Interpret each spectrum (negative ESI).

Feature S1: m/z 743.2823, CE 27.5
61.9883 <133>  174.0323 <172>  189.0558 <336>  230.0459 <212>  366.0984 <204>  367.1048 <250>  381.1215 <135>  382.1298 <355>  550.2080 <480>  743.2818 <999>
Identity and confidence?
No confident match or formula.

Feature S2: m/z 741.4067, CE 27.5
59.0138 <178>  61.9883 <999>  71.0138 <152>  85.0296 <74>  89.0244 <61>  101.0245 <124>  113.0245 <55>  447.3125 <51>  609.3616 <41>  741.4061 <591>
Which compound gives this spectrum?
Low-mass fragments fit 113.0245 C5H5O3-, 101.0245 C4H5O3-, 89.0244 C3H5O3-, 85.0296 C4H5O2-, 71.0138 C3H3O2-, 59.0138 C2H3O2-.

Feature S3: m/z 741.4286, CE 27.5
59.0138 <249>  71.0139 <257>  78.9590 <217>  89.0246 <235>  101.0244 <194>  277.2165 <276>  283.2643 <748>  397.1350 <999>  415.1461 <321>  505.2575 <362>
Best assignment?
Low-mass fragments fit 101.0244 C4H5O3-, 89.0246 C3H5O3-, 71.0139 C3H3O2-, 59.0138 C2H3O2-.

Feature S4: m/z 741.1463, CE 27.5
61.9883 <36>  77.0397 <32>  121.0296 <999>(C7H5O2-)  122.0329 <36>  165.0193 <775>(C8H5O4-)  166.0226 <36>  181.0658 <23>  357.0613 <96>(C18H13O8-)  505.2576 <35>  741.1474 <45>(C38H29O16- precursor)
Best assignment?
[M-H]- of C38H30O16; best candidate, uncertain: O=C(O)c1ccc(C(=O)OCCOC(=O)c2ccc(C(=O)OCCOC(=O)c3ccc(C(=O)OCCOC(=O)c4ccc(C(=O)O)cc4)cc3)cc2)cc1.
Candidates for C38H30O16 [M-H]-, with the chance of each: 56% O=C(O)c1ccc(C(=O)OCCOC(=O)c2ccc(C(=O)OCCOC(=O)c3ccc(C(=O)OCCOC(=O)c4ccc(C(=O)O)cc4)cc3)cc2)cc1 | 3% O=C(O)c1cccc(C(=O)OCCOC(=O)c2cccc(C(=O)OCCOC(=O)c3cccc(C(=O)OCCOC(=O)c4cccc(C(=O)O)c4)c3)c2)c1 (in silico) | 41% other

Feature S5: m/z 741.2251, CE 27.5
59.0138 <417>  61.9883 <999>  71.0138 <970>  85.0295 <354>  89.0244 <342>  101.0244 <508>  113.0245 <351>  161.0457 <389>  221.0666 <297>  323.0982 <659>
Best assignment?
Low-mass fragments fit 161.0457 C6H9O5-, 113.0245 C5H5O3-, 101.0244 C4H5O3-, 89.0244 C3H5O3-, 85.0295 C4H5O2-, 71.0138 C3H3O2-, 59.0138 C2H3O2-.

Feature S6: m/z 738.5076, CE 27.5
59.0138 <31>  78.9591 <141>(O3P-)  96.9698 <13>  141.0174 <18>  152.9959 <130>(C3H6O5P-)  279.2328 <999>(C18H31O2-)  280.2363 <111>  458.2699 <21>  476.2780 <16>  738.5080 <298>(C41H73NO8P- precursor)
Annotation?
Likely formula C41H74NO8P ([M-H]-, ion C41H73NO8P-). Class: Glycerophospholipids.
Candidates for C41H74NO8P [M-H]-, with the chance of each: 30% LNAPE 18:2/N-18:2, CCCCCC=CCC=CCCCCCCCC(=O)NCCOP(=O)(O)OCC(O)COC(=O)CCCCCCCC=CCC=CCCCCC | 70% other

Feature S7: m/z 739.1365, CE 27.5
85.0296 <81>(C4H5O2-)  113.0245 <135>(C5H5O3-)  152.0540 <116>  243.0296 <258>(C13H7O5-)  271.0246 <245>  285.0405 <183>(C15H9O6-)  314.0431 <375>(C16H10O7-•)  315.0497 <142>  519.1140 <999>(C24H23O13-)  520.1177 <146>
What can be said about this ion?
Likely formula C31H32O21 ([M-H]-, ion C31H31O21-).

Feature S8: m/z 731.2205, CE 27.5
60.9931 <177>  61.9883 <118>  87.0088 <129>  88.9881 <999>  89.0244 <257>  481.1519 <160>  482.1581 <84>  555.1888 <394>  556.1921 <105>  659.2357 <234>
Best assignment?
Mass differences fit C6H8O6 to 555.1888. Low-mass fragments fit 89.0244 C3H5O3-, 87.0088 C3H3O3-. Formula candidates: C36H35N4O13- (score 0.15, explains 96%).

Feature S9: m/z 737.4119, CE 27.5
59.0137 <94>(C2H3O2-)  61.9883 <86>  70.0603 <75>  71.0137 <67>(C3H3O2-)  161.0972 <53>(C11H13O-)  179.1075 <66>(C11H15O2-)  197.1183 <439>(C11H17O3-)  277.2173 <522>(C18H29O2-)  278.2202 <79>  737.4114 <999>(C39H61O13- precursor)
Best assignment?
Best ion formula, uncertain: C39H61O13-.

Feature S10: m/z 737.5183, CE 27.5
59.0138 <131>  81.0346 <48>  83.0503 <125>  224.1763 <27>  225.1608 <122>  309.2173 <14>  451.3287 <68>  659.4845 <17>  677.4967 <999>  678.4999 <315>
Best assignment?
Mass differences fit C2H4O2 to 677.4967. Low-mass fragments fit 83.0503 C5H7O-, 59.0138 C2H3O2-.

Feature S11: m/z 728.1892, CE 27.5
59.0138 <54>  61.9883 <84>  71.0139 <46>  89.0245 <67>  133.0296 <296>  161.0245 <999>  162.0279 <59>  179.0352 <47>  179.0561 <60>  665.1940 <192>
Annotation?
Formula candidates: C27H38NO22- (score 0.88, explains 89%). Assuming C27H38NO22-: main product ions: 179.0561 C6H11O6-, 179.0352 C9H7O4-, 161.0245 C9H5O3-, 133.0296 C8H5O2-, 89.0245 C3H5O3-, 71.0139 C3H3O2-, 59.0138 C2H3O2-.

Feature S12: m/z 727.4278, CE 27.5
59.0138 <124>(C2H3O2-)  61.9882 <20>  71.0137 <13>  127.1130 <19>  171.1027 <999>(C9H15O3-)  172.1060 <45>  253.0930 <58>(C9H17O8-)  277.2172 <501>(C18H29O2-)  278.2202 <49>  407.1919 <25>
Best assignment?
Likely formula C38H64O13 ([M-H]-, ion C38H63O13-).

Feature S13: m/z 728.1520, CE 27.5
78.9590 <999>(O3P-)  96.9696 <117>(H2O4P-)  133.0296 <98>  134.0472 <93>(C5H4N5-)  158.9253 <99>  161.0245 <301>  381.0888 <76>  461.0548 <74>  665.1932 <100>  728.1523 <318>(C23H36N7O14P2S- precursor)
Identity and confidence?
Tentatively 3'-dephospho-acetyl-coenzyme A, CC(=O)SCCNC(=O)CCNC(=O)C(O)C(C)(C)COP(=O)(O)OP(=O)(O)OCC1OC(n2cnc3c(N)ncnc32)C(O)C1O or a related isomer (C23H37N7O14P2S, [M-H]-). Class: Fatty Acyls.
Candidates for C23H37N7O14P2S [M-H]-, with the chance of each: 43% 3'-dephospho-acetyl-coenzyme A, CC(=O)SCCNC(=O)CCNC(=O)C(O)C(C)(C)COP(=O)(O)OP(=O)(O)OCC1OC(n2cnc3c(N)ncnc32)C(O)C1O | 57% other

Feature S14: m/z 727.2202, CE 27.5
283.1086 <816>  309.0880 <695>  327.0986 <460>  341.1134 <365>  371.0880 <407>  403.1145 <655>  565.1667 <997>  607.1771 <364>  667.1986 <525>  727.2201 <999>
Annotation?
Mass differences fit C2H4O2 to 667.1986, C6H10O5 to 565.1667, C12H20O10 to 403.1145.

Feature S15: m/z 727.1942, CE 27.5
59.0138 <379>(C2H3O2-)  71.0138 <247>(C3H3O2-)  85.0295 <580>(C4H5O2-)  87.0088 <999>(C3H3O3-)  97.0295 <283>(C5H5O2-)  161.0245 <761>(C9H5O3-)  175.0247 <611>(C6H7O6-)  199.0248 <378>(C8H7O6-)  217.0352 <219>(C8H9O7-)  727.1899 <248>(C28H39O22- precursor)
Best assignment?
Likely formula C28H40O22 ([M-H]-, ion C28H39O22-).

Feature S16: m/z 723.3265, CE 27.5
59.0138 <51>(C2H3O2-)  61.9883 <18>  71.0138 <38>(C3H3O2-)  79.9577 <21>  80.9651 <36>(HO3S-)  85.0295 <17>  89.0246 <22>(C3H5O3-)  96.9601 <440>(HO4S-)  113.0246 <17>  723.3267 <999>(C33H55O15S- precursor)
What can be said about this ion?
Best ion formula, uncertain: C33H55O15S-. Class: Steroids and steroid derivatives.

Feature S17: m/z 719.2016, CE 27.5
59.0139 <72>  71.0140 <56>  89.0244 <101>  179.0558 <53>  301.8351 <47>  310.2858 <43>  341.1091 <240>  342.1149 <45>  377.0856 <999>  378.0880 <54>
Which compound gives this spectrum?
Low-mass fragments fit 89.0244 C3H5O3-, 71.0140 C3H3O2-, 59.0139 C2H3O2-.

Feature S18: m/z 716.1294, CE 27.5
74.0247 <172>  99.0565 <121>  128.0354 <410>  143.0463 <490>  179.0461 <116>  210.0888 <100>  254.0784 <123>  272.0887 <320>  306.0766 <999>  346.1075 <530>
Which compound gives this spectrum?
Low-mass fragments fit 143.0463 C5H7N2O3-, 128.0354 C5H6NO3-, 99.0565 C4H7N2O-, 74.0247 C2H4NO2-.

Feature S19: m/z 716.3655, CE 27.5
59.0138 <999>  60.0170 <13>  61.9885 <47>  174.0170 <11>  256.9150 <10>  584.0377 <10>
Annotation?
Low-mass fragments fit 59.0138 C2H3O2-. Formula candidates: C38H54NO12- (score 0.58, explains 81%). The first would be C38H55NO12 as [M-H]-.

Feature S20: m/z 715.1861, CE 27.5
59.0139 <201>(C2H3O2-)  71.0139 <187>(C3H3O2-)  89.0245 <200>(C3H5O3-)  132.0219 <220>  134.0375 <132>(C8H6O2-•)  160.0168 <960>  175.0402 <999>(C10H7O3-)  179.0563 <278>(C6H11O6-)  193.0507 <231>(C10H9O4-)  397.1140 <397>(C18H21O10-)
Identity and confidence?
Likely formula C28H40O19 ([M+Cl]-, ion C28H40ClO19-).
Candidates for C28H40O19 [M+Cl]-, with the chance of each: 12% COc1cc(C=CC(=O)OC2C(O)C(CO)OC2(CO)OC2OC(CO)C(OC3OC(CO)C(O)C(O)C3O)C(O)C2O)ccc1O | 6% COc1cc(C=CC(=O)OCC2OC(OC3(CO)OC(CO)C(O)C3O)C(O)C(O)C2OC2OC(CO)C(O)C(O)C2O)ccc1O | 5% COc1cc(C=CC(=O)OC2C(O)C(CO)OC2(CO)OC2OC(CO)C(O)C(O)C2OC2OC(CO)C(O)C(O)C2O)ccc1O (in silico) | 4% COc1cc(C=CC(=O)OCC2OC(OC3(CO)OC(CO)C(O)C3O)C(O)C(OC3OC(CO)C(O)C(O)C3O)C2O)ccc1O | 73% other

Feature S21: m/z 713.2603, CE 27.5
132.0217 <80>  133.0296 <124>(C8H5O2-)  134.0374 <722>(C8H6O2-•)  135.0455 <270>(C8H7O2-)  160.0167 <236>  161.0245 <166>(C9H5O3-)  175.0401 <177>(C10H7O3-)  179.0350 <195>(C9H7O4-)  193.0506 <274>(C10H9O4-)  713.2600 <999>(C40H41O12- precursor)
Best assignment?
Tentatively COc1ccc(C=CC(=O)OCC(Cc2ccc(O)c(OC)c2)C(COC(=O)C=Cc2ccc(O)c(OC)c2)Cc2ccc(O)c(OC)c2)cc1O or a related isomer (C40H42O12, [M-H]-). Class: Dibenzylbutane lignans.
Candidates for C40H42O12 [M-H]-, with the chance of each: 30% COc1cc(C=CC(=O)OCC(Cc2ccc(O)c(OC)c2)C(COC(=O)C=Cc2ccc(O)c(OC)c2)Cc2ccc(O)c(OC)c2)ccc1O | 17% COc1ccc(C=CC(=O)OCC(Cc2ccc(O)c(OC)c2)C(COC(=O)C=Cc2ccc(O)c(OC)c2)Cc2ccc(O)c(OC)c2)cc1O | 53% other

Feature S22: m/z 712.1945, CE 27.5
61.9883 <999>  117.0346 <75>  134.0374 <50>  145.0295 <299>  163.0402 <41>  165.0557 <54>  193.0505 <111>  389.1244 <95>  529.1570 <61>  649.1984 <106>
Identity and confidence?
Formula candidates: C27H38NO21- (score 0.85, explains 100%). Assuming C27H38NO21-: peaks explained: 529.1570 C23H29O14-, 389.1244 C20H21O8-, 193.0505 C10H9O4-, 165.0557 C9H9O3-, 163.0402 C9H7O3-, 145.0295 C9H5O2-, 117.0346 C8H5O-.

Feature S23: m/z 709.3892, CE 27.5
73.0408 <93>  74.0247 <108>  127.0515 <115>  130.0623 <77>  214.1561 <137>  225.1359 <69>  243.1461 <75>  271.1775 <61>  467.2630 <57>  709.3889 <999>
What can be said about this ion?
Low-mass fragments fit 127.0515 C5H7N2O2-, 74.0247 C2H4NO2-, 73.0408 C2H5N2O-.

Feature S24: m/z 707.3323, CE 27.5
59.0138 <19>  61.9884 <61>  71.0138 <25>(C3H3O2-)  79.9573 <29>  80.9652 <22>(HO3S-)  89.0243 <13>  96.9602 <525>(HO4S-)  101.0243 <14>  113.0242 <13>  707.3316 <999>(C33H55O14S- precursor)
Which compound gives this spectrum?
Best ion formula, uncertain: C33H55O14S-.

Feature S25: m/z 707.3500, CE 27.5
59.0138 <312>(C2H3O2-)  71.0138 <179>(C3H3O2-)  89.0245 <214>(C3H5O3-)  101.0245 <179>(C4H5O3-)  125.0246 <173>(C6H5O3-)  197.1182 <363>(C11H17O3-)  306.0764 <198>  309.2072 <999>(C18H29O4-)  397.1344 <210>  415.1454 <350>(C15H27O13-)
Identity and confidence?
Best ion formula, uncertain: C33H55O16-.

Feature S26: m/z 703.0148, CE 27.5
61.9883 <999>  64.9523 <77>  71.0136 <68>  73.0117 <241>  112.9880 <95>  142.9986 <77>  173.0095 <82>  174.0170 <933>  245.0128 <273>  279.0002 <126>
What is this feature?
Low-mass fragments fit 173.0095 C6H5O6-, 142.9986 C5H3O5-, 71.0136 C3H3O2-.

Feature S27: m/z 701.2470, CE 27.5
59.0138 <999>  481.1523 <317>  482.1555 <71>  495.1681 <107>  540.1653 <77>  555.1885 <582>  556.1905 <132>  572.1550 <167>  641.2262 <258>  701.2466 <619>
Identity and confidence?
Mass differences fit C2H4O2 to 641.2262, C6H10O4 to 555.1885. Low-mass fragments fit 59.0138 C2H3O2-.

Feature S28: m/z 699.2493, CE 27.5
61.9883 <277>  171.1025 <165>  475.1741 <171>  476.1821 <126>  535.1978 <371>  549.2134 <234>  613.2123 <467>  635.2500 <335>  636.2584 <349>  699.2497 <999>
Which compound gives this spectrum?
Low-mass fragments fit 171.1025 C9H15O3-.

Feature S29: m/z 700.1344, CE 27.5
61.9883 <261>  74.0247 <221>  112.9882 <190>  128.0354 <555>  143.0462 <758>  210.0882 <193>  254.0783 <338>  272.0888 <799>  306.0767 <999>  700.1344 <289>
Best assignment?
Low-mass fragments fit 143.0462 C5H7N2O3-, 128.0354 C5H6NO3-, 74.0247 C2H4NO2-.

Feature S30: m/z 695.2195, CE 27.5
59.0138 <99>(C2H3O2-)  71.0139 <97>(C3H3O2-)  113.0245 <97>(C5H5O3-)  251.0712 <111>(C16H11O3-)  279.0663 <183>(C17H11O4-)  322.0851 <96>  323.0564 <192>(C18H11O6-)  338.0796 <193>(C19H14O6-•)  353.1031 <999>(C20H17O6-)  354.1068 <103>
Best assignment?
Best ion formula, uncertain: C32H39O17-.

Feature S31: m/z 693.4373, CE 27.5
59.0138 <999>(C2H3O2-)  61.9884 <28>  71.0924 <13>  71.0960 <16>  83.0503 <15>  365.2477 <94>  382.2513 <18>  383.2592 <93>(C25H35O3-)  391.2658 <33>  409.2755 <48>(C27H37O3-)
Annotation?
Best ion formula, uncertain: C42H61O8-.

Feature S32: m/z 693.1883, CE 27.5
59.0138 <327>(C2H3O2-)  71.0139 <440>(C3H3O2-)  72.9931 <259>(C2HO3-)  75.0088 <360>(C2H3O3-)  85.0296 <384>(C4H5O2-)  113.0245 <480>(C5H5O3-)  235.0458 <561>(C8H11O8-)  499.1306 <872>(C18H27O16-)  517.1411 <999>(C18H29O17-)  693.1881 <843>(C28H37O20- precursor)
Which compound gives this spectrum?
Likely formula C28H38O20 ([M-H]-, ion C28H37O20-).

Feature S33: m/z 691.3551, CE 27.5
59.0138 <310>(C2H3O2-)  61.9883 <223>  71.0138 <314>(C3H3O2-)  89.0244 <299>(C3H5O3-)  101.0244 <290>(C4H5O3-)  235.1704 <343>(C15H23O2-)  275.2014 <481>(C18H27O2-)  293.2124 <999>(C18H29O3-)  397.1350 <742>(C15H25O12-)  415.1465 <434>(C15H27O13-)
What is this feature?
Best ion formula, uncertain: C33H55O15-.

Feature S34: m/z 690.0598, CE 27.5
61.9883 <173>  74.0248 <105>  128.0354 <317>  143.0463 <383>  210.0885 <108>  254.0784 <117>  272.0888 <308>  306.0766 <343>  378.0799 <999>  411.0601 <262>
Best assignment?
Low-mass fragments fit 143.0463 C5H7N2O3-, 128.0354 C5H6NO3-, 74.0248 C2H4NO2-.

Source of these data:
Study organism: Allium macrostemon
Instrument: Q Exactive
Study: Reference metabolome of Allium macrostemon, several tissues, redundant spectra removed
